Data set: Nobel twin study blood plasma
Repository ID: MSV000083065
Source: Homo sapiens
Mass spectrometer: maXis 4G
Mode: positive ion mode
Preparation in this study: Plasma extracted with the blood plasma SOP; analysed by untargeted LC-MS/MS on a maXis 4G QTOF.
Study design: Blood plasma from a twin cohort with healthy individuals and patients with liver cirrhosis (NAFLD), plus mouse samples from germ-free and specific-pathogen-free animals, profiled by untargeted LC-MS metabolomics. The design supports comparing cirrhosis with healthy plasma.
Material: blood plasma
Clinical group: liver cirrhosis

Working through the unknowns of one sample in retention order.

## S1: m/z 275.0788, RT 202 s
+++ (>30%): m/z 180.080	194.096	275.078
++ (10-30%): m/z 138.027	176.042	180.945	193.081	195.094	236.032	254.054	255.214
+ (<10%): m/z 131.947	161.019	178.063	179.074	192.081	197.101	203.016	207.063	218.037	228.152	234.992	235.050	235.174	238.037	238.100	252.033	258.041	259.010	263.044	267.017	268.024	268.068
Best ion formula, uncertain: C15H12N2NaO2+. This ion alone may not settle the call.

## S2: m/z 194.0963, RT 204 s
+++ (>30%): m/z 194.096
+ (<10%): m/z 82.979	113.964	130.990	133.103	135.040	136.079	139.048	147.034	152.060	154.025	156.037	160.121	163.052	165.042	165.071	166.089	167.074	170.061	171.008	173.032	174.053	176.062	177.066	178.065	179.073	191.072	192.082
Likely formula C14H11N ([M+H]+, ion C14H12N+).

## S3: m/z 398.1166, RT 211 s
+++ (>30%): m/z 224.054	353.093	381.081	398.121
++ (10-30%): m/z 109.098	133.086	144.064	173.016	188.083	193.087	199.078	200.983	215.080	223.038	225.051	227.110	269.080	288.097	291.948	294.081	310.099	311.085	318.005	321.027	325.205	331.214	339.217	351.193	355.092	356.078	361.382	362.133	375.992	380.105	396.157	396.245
Mass differences fit H2O to 380.105. By mass alone: 133.086 C6H13O3+. No confident formula. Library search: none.
